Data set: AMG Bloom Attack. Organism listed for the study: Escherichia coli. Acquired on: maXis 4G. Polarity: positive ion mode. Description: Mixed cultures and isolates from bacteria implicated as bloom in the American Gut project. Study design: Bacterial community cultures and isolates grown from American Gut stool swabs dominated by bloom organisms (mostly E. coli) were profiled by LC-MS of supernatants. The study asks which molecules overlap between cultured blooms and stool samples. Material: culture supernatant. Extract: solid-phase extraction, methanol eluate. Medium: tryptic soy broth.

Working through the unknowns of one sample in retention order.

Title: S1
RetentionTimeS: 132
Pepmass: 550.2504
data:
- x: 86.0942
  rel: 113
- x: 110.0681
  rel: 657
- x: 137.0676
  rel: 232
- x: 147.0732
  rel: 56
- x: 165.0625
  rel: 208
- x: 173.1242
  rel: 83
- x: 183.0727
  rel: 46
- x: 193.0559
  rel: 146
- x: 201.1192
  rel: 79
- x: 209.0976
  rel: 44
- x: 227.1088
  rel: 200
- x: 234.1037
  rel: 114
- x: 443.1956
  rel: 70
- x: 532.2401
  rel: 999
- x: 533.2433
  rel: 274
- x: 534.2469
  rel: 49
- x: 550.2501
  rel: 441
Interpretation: Losses from the precursor: H2O to 532.2401. Formula: undetermined. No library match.

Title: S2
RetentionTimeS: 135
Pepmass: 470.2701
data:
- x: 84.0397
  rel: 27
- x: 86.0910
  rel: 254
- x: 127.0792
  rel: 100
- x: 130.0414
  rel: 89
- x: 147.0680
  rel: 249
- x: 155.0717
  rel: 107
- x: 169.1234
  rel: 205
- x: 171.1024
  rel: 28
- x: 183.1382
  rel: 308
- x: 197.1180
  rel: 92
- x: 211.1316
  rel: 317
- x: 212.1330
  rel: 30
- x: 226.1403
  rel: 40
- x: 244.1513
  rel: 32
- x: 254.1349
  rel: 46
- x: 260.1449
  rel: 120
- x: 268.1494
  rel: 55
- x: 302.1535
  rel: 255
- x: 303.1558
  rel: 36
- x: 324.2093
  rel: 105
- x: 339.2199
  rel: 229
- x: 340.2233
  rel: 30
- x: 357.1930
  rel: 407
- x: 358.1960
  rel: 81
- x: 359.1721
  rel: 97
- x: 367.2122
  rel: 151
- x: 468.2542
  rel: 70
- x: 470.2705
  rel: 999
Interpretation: Losses from the precursor: C6H10O4 to 324.2093. By mass alone: 169.1234 C10H17O2+. Formula: undetermined. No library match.

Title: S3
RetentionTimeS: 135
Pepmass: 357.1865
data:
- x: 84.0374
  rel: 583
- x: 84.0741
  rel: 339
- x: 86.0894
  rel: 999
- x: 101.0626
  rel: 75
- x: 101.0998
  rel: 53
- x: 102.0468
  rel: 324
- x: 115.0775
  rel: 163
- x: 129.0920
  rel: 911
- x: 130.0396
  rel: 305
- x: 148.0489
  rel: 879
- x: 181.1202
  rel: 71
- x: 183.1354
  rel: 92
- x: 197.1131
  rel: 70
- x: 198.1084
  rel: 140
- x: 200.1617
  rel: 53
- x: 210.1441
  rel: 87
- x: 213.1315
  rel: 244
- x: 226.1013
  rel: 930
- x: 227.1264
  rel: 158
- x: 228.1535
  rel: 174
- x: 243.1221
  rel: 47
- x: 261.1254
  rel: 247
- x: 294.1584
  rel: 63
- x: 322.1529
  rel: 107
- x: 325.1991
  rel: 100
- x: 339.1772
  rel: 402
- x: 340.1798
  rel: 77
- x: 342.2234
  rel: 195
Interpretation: Losses from the precursor: H2O to 339.1772. By mass alone: 129.0920 C7H13O2+. Formula: undetermined. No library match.

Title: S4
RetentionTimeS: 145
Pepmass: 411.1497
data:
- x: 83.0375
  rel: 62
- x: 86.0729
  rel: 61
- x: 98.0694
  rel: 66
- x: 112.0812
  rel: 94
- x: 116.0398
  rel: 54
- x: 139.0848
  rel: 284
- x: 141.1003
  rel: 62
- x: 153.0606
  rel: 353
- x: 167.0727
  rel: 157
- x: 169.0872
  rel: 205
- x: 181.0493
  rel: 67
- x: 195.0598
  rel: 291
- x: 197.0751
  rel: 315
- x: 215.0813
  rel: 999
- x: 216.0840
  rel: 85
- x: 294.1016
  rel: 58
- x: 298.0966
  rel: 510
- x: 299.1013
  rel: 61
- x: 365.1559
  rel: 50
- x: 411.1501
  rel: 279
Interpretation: Formula candidates: C21H23N4O3S+ (93% of fragment height); C17H23N4O8+ (90% of fragment height). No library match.

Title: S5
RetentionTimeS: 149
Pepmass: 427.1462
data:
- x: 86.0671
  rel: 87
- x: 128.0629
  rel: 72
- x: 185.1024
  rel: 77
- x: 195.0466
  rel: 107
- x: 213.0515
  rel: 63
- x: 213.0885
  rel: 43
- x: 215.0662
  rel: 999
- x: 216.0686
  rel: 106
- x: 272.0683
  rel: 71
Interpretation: Formula candidates: C17H23N4O9+ (94% of fragment height). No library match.

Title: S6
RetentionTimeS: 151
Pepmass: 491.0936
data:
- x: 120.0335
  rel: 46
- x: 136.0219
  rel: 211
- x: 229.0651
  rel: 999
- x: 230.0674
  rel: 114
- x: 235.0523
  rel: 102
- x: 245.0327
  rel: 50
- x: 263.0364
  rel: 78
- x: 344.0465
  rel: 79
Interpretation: Formula candidates: C22H23N2O7S2+ (98% of fragment height). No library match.

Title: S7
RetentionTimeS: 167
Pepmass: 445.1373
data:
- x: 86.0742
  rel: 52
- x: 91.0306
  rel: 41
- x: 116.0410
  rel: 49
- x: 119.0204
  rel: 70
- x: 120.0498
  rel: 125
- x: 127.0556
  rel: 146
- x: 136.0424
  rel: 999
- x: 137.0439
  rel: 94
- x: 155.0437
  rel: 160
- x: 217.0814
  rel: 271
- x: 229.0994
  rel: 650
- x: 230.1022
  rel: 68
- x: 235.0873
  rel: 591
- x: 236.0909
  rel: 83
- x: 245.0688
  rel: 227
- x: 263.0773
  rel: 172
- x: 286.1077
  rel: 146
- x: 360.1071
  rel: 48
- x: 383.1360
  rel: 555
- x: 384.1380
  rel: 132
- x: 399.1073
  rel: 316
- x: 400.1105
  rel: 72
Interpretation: Formula candidates: C21H25N4O3S2+ (94% of fragment height). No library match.

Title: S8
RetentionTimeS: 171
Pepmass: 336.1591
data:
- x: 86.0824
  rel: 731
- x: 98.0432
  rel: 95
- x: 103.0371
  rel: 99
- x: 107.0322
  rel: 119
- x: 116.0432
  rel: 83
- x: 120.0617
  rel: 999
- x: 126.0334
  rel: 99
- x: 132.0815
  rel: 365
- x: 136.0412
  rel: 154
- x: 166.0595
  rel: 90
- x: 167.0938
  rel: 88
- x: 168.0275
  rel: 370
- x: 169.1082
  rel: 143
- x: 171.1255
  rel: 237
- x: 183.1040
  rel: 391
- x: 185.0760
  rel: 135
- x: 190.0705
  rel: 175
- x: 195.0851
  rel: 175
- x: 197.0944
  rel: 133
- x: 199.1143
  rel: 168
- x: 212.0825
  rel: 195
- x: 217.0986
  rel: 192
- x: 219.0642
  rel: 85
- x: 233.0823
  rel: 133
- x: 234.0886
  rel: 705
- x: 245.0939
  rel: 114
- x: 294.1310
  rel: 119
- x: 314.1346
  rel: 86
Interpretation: Losses from the precursor: C3H9NO2 to 245.0939. By mass alone: 107.0322 C3H7O4+, 103.0371 C4H7O3+. Formula candidates: C13H26N3O5S+ (93% of fragment height). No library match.

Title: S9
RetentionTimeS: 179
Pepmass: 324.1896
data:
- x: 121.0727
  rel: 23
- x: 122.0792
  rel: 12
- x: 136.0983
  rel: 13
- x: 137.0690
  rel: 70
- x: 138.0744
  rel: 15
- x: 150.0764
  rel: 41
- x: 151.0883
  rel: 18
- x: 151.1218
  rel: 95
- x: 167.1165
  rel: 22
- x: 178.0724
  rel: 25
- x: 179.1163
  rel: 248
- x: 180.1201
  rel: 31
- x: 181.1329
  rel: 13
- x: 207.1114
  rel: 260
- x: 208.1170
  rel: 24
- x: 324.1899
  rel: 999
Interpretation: Fragments: 207.1114 C11H15N2O2+, 179.1163 C10H15N2O+. Ion C16H26N3O4+, likely [M+H]+ of C16H25N3O4; structure open. Confidence 0.89.

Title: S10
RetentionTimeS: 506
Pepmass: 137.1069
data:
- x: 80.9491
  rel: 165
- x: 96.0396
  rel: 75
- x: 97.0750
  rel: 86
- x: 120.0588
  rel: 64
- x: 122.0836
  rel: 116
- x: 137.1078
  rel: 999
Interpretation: Ion C8H13N2+, likely [M+H]+ of C8H12N2; structure open.

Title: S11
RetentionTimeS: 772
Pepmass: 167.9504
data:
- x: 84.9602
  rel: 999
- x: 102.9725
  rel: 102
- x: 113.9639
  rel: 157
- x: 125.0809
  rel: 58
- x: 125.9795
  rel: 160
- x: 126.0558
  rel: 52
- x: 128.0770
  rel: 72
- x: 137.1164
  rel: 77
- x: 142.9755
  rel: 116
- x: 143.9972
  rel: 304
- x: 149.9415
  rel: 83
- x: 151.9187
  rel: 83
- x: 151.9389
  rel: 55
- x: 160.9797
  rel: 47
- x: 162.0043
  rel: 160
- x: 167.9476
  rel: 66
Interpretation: Likely inorganic or metal-containing ion. A better scan would help confirm this. Confidence 0.78.
